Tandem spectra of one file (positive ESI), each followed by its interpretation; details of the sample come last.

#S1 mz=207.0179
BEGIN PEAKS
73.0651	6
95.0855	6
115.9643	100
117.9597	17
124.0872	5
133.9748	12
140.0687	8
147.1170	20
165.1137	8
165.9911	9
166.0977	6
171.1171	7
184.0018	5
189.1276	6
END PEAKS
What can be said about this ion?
Likely inorganic or metal-containing ion. A better scan would help confirm this. (p = 0.78). RT 6.5 min.

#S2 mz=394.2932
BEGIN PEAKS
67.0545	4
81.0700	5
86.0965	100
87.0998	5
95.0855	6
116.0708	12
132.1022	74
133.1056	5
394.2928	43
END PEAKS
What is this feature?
Ion formula probably C21H41NNaO4+. Another ion of the same compound would help confirm this. (p = 0.60). RT 6.5 min.
Annotated peaks: 67.0545 = C5H7+ | 81.0700 = C6H9+ | 86.0965 = C5H12N+ | 95.0855 = C7H11+ | 116.0708 = C5H10NO2+ | 132.1022 = C6H14NO2+ | 394.2928 = precursor

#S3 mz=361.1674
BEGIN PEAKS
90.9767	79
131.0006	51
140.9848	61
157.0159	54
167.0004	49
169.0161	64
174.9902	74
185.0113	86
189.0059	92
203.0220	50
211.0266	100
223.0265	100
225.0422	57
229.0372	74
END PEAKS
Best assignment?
Likely metal adduct ion. (p = 0.87). RT 6.6 min.

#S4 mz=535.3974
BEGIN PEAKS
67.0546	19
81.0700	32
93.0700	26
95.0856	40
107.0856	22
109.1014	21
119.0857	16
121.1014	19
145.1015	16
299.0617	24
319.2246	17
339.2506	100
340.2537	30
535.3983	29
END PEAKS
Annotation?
By mass alone: 145.1015 C11H13+, 121.1014 C9H13+, 119.0857 C9H11+, 109.1014 C8H13+, 107.0856 C8H11+, 95.0856 C7H11+, 93.0700 C7H9+, 81.0700 C6H9+, 67.0546 C5H7+. RT 6.6 min.

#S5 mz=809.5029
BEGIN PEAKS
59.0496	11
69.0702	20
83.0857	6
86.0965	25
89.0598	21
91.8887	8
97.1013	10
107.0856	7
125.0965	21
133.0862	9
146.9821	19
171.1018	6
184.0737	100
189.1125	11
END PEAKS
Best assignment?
By mass alone: 171.1018 C9H15O3+, 133.0862 C6H13O3+, 125.0965 C8H13O+, 107.0856 C8H11+, 97.1013 C7H13+, 89.0598 C4H9O2+, 86.0965 C5H12N+, 83.0857 C6H11+, 69.0702 C5H9+, 59.0496 C3H7O+. RT 6.6 min.

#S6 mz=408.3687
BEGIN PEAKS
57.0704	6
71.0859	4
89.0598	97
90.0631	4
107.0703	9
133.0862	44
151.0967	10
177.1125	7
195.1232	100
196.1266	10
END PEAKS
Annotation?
Tentatively 2-[2-[2-(2-tetradecoxyethoxy)ethoxy]ethoxy]ethanol, CCCCCCCCCCCCCCOCCOCCOCCOCCO or a related isomer (C22H46O5, [M+NH4]+). Class: Organooxygen compounds. (p = 0.63). RT 6.6 min.
Structure candidates for C22H46O5 [M+NH4]+, most likely first: 2-[2-[2-(2-tetradecoxyethoxy)ethoxy]ethoxy]ethanol, CCCCCCCCCCCCCCOCCOCCOCCOCCO: 0.63 | not listed: 0.37
Annotated peaks: 57.0704 = C4H9+ | 71.0859 = C5H11+ | 107.0703 = C4H11O3+ | 151.0967 = C6H15O4+ | 195.1232 = C8H19O5+

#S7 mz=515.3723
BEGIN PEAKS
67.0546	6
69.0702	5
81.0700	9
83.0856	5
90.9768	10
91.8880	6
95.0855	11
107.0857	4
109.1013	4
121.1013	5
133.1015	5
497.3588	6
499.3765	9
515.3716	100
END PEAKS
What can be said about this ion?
By mass alone: 133.1015 C10H13+, 121.1013 C9H13+, 109.1013 C8H13+, 107.0857 C8H11+, 95.0855 C7H11+, 83.0856 C6H11+, 81.0700 C6H9+, 69.0702 C5H9+, 67.0546 C5H7+. RT 6.6 min.

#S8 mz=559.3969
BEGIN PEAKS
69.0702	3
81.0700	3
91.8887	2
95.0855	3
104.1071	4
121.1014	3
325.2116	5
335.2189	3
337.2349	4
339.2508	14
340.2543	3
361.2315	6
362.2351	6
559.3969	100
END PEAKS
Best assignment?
By mass alone: 121.1014 C9H13+, 104.1071 C5H14NO+, 95.0855 C7H11+, 81.0700 C6H9+, 69.0702 C5H9+. RT 6.6 min.

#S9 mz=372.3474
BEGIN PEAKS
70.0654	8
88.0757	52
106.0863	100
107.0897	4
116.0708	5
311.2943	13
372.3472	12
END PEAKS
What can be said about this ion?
[M+H]+ of C22H45NO3; probably N,N-bis(2-hydroxyethyl)octadecanamide, CCCCCCCCCCCCCCCCCC(=O)N(CCO)CCO or a near isomer. Class: Fatty Acyls. (p = 0.77). RT 6.6 min.
Structure candidates for C22H45NO3 [M+H]+, most likely first: N,N-bis(2-hydroxyethyl)octadecanamide, CCCCCCCCCCCCCCCCCC(=O)N(CCO)CCO: 0.77 | not listed: 0.23
Annotated peaks: 70.0654 = C4H8N+ | 88.0757 = C4H10NO+ | 106.0863 = C4H12NO2+ | 116.0708 = C5H10NO2+ | 311.2943 = C20H39O2+ (C2H7NO lost) | 372.3472 = precursor

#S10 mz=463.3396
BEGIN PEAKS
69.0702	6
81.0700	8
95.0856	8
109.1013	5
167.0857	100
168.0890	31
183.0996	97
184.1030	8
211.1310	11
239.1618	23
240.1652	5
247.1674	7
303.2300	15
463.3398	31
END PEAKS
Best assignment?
By mass alone: 109.1013 C8H13+, 95.0856 C7H11+, 81.0700 C6H9+, 69.0702 C5H9+. RT 6.6 min.

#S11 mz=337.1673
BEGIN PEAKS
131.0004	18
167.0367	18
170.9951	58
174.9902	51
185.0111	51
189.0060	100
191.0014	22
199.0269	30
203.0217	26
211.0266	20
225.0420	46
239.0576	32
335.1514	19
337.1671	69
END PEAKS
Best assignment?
Likely metal adduct ion. (p = 0.88). RT 6.6 min.

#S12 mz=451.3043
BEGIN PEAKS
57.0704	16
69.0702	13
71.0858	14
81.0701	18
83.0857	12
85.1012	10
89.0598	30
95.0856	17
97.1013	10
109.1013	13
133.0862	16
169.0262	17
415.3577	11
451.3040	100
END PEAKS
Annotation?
By mass alone: 133.0862 C6H13O3+, 109.1013 C8H13+, 97.1013 C7H13+, 95.0856 C7H11+, 89.0598 C4H9O2+, 85.1012 C6H13+, 83.0857 C6H11+, 81.0701 C6H9+, 71.0858 C5H11+, 69.0702 C5H9+, 57.0704 C4H9+. RT 6.6 min.

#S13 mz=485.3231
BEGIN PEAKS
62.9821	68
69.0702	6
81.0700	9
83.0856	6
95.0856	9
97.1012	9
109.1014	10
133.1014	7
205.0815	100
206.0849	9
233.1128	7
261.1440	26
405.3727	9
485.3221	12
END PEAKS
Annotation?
By mass alone: 133.1014 C10H13+, 109.1014 C8H13+, 97.1012 C7H13+, 95.0856 C7H11+, 83.0856 C6H11+, 81.0700 C6H9+, 69.0702 C5H9+. RT 6.6 min.

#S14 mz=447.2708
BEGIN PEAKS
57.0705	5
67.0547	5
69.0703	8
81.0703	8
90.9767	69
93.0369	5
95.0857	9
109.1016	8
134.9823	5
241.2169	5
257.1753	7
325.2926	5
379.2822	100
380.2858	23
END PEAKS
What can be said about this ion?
By mass alone: 109.1016 C8H13+, 95.0857 C7H11+, 81.0703 C6H9+, 69.0703 C5H9+, 67.0547 C5H7+. RT 6.6 min.

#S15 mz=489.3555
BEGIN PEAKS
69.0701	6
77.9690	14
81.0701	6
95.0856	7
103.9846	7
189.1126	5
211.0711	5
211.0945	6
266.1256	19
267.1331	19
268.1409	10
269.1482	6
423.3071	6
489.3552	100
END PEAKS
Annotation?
The ion is C28H50NaO5+. Another ion of the same compound would help confirm this. RT 6.6 min.

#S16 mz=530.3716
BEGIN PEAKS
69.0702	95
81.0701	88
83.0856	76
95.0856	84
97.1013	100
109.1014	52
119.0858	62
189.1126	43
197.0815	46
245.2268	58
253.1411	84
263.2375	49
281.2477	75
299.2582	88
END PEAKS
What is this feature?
By mass alone: 119.0858 C9H11+, 109.1014 C8H13+, 97.1013 C7H13+, 95.0856 C7H11+, 83.0856 C6H11+, 81.0701 C6H9+, 69.0702 C5H9+. RT 6.6 min.

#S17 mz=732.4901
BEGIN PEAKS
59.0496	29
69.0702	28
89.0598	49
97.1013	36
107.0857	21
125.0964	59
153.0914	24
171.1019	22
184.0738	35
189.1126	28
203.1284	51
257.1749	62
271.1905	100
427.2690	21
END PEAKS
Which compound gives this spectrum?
Candidate ion formulas, none certain: C38H70NO12+ (score 0.72, explains 96%). Assuming C38H70NO12+: main product ions: 427.2690 C23H39O7+, 271.1905 C15H27O4+, 257.1749 C14H25O4+, 203.1284 C10H19O4+, 189.1126 C9H17O4+, 171.1019 C9H15O3+, 153.0914 C9H13O2+, 125.0964 C8H13O+, 107.0857 C8H11+, 97.1013 C7H13+, 89.0598 C4H9O2+, 69.0702 C5H9+, 59.0496 C3H7O+. RT 6.6 min.

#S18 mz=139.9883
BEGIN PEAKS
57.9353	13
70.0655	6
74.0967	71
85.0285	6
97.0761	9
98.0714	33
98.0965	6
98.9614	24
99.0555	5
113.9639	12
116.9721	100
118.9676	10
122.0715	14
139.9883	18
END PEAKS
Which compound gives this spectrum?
Likely inorganic or metal-containing ion. A better scan would help confirm this. (p = 0.78). RT 6.7 min.

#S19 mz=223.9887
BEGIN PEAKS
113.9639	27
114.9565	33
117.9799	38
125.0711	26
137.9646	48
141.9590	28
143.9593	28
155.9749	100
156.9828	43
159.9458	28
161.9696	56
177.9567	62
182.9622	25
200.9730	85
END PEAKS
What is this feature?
Likely inorganic or metal-containing ion. (p = 0.65). RT 6.7 min.

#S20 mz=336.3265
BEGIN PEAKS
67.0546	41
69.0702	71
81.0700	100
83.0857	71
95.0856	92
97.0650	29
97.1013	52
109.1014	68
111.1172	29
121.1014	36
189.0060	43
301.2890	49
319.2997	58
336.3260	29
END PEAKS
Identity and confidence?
A weak lead: FA 22:2 amide, C22H41NO, [M+H]+. (p = 0.90). RT 6.7 min.
Annotated peaks: 67.0546 = C5H7+ | 69.0702 = C5H9+ | 81.0700 = C6H9+ | 83.0857 = C6H11+ | 95.0856 = C7H11+ | 97.0650 = C6H9O+ | 97.1013 = C7H13+ | 109.1014 = C8H13+ | 111.1172 = C8H15+ | 121.1014 = C9H13+ | 301.2890 = C22H37+ (H2O + NH3 lost) | 319.2997 = C22H39O+ (NH3 lost) | 336.3260 = precursor

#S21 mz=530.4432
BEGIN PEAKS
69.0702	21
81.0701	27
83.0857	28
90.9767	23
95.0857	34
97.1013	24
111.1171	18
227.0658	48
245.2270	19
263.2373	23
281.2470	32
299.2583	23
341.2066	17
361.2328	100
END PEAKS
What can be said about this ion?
Ion formula probably C30H60NO6+. A better scan would help confirm this. (p = 0.60). RT 6.7 min.
Annotated peaks: 69.0702 = C5H9+ | 81.0701 = C6H9+ | 83.0857 = C6H11+ | 95.0857 = C7H11+ | 97.1013 = C7H13+ | 111.1171 = C8H15+ | 245.2270 = C18H29+ | 263.2373 = C18H31O+ | 281.2470 = C18H33O2+ | 299.2583 = C18H35O3+

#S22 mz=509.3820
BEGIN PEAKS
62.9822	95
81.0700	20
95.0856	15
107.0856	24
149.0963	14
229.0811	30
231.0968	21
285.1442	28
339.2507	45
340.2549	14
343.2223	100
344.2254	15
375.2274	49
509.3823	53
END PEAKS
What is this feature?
The ion is C28H54NaO6+. Another ion of the same compound would help confirm this. Much of the strong signal is not assigned to this ion. RT 6.7 min.

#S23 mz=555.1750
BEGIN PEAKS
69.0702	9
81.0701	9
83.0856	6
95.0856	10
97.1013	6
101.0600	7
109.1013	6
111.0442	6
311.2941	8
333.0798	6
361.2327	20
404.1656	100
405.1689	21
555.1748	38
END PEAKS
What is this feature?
By mass alone: 111.0442 C6H7O2+, 109.1013 C8H13+, 101.0600 C5H9O2+, 97.1013 C7H13+, 95.0856 C7H11+, 83.0856 C6H11+, 81.0701 C6H9+, 69.0702 C5H9+. RT 6.7 min.

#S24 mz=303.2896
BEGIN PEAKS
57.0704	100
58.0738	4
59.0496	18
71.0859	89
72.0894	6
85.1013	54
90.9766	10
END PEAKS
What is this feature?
Tentatively 1-(1-dodecoxypropan-2-yloxy)propan-2-ol, CCCCCCCCCCCCOCC(C)OCC(C)O or a related isomer (C18H38O3, [M+H]+). Class: Organooxygen compounds. (p = 0.52). RT 6.7 min.
Structure candidates for C18H38O3 [M+H]+, most likely first: 1-(1-dodecoxypropan-2-yloxy)propan-2-ol, CCCCCCCCCCCCOCC(C)OCC(C)O: 0.52 | 2-(2-dodecoxypropoxy)propan-1-ol, CCCCCCCCCCCCOC(C)COC(C)CO: 0.08 | 2-(2-tetradecoxyethoxy)ethanol, CCCCCCCCCCCCCCOCCOCCO: 0.03 | not listed: 0.37
Annotated peaks: 57.0704 = C4H9+ | 59.0496 = C3H7O+ | 71.0859 = C5H11+ | 85.1013 = C6H13+

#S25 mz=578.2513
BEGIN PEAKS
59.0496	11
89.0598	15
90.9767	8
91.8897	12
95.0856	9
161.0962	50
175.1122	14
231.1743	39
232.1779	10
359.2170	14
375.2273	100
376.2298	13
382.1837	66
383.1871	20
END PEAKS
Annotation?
By mass alone: 95.0856 C7H11+, 89.0598 C4H9O2+, 59.0496 C3H7O+. RT 6.7 min.

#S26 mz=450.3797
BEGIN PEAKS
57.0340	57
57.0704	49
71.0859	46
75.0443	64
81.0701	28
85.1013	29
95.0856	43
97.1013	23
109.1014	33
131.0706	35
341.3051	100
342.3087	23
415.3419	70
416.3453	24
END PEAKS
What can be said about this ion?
Tentatively 3-(2,3-Dihydroxypropoxy)-2-hydroxypropyl stearate, CCCCCCCCCCCCCCCCCC(=O)OCC(O)COCC(O)CO or a related isomer (C24H48O6, [M+NH4]+). Class: Glycerolipids. (p = 0.53). RT 6.7 min.
Structure candidates for C24H48O6 [M+NH4]+, most likely first: 3-(2,3-Dihydroxypropoxy)-2-hydroxypropyl stearate, CCCCCCCCCCCCCCCCCC(=O)OCC(O)COCC(O)CO: 0.53 | CCCCCCCCCCCCCCCCCC(=O)OC(CO)COCC(O)CO: 0.09 | CC(C)CCCCCCCCCCCCCCC(=O)OCC(O)COCC(O)CO: 0.05 | [2-(2,3-dihydroxypropoxy)-3-hydroxypropyl] octadecanoate, CCCCCCCCCCCCCCCCCC(=O)OCC(CO)OCC(O)CO: 0.03 | not listed: 0.30
Annotated peaks: 57.0340 = C3H5O+ | 57.0704 = C4H9+ | 71.0859 = C5H11+ | 75.0443 = C3H7O2+ | 81.0701 = C6H9+ | 85.1013 = C6H13+ | 95.0856 = C7H11+ | 97.1013 = C7H13+ | 109.1014 = C8H13+ | 131.0706 = C6H11O3+ | 341.3051 = C21H41O3+ | 415.3419 = C24H47O5+ (H2O + NH3 lost)

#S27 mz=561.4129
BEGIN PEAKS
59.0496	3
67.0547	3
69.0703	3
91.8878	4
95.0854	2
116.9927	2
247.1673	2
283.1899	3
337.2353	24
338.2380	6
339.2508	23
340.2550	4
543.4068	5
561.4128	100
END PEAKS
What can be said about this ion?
Ion formula probably C32H58NaO6+. A better scan would help confirm this. (p = 0.74). RT 6.8 min.
Annotated peaks: 59.0496 = C3H7O+ | 67.0547 = C5H7+ | 69.0703 = C5H9+ | 95.0854 = C7H11+ | 247.1673 = C14H24NaO2+ | 283.1899 = C16H27O4+ | 337.2353 = C18H34NaO4+ | 339.2508 = C18H36NaO4+ | 561.4128 = precursor

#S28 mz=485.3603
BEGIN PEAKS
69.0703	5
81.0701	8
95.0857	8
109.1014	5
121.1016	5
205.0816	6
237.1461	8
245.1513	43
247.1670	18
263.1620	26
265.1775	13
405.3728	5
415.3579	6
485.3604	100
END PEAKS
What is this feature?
Tentatively Cc1c(C)c2c(c(C)c1O)CCC(C)(CCCC(C)CCCC(C)(O)CCCC(C)(C)O)O2 or a related isomer (C29H50O4, [M+Na]+). Another ion of the same compound would help confirm this. (p = 0.50). RT 6.8 min.
Annotated peaks: 69.0703 = C5H9+ | 81.0701 = C6H9+ | 95.0857 = C7H11+ | 109.1014 = C8H13+ | 121.1016 = C9H13+ | 237.1461 = C12H22NaO3+ | 245.1513 = C14H22NaO2+ | 247.1670 = C14H24NaO2+ | 263.1620 = C14H24NaO3+ | 265.1775 = C14H26NaO3+ | 405.3728 = C27H49O2+ (C2HNaO2 lost) | 415.3579 = C28H47O2+ (CH3NaO2 lost) | 485.3604 = precursor

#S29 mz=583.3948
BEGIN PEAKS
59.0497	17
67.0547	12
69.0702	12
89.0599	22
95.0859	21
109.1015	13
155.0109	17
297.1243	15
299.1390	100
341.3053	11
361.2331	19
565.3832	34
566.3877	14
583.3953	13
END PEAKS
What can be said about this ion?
By mass alone: 109.1015 C8H13+, 95.0859 C7H11+, 89.0599 C4H9O2+, 69.0702 C5H9+, 67.0547 C5H7+, 59.0497 C3H7O+. RT 6.8 min.

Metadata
Species: Homo sapiens
Instrument: Q Exactive
Study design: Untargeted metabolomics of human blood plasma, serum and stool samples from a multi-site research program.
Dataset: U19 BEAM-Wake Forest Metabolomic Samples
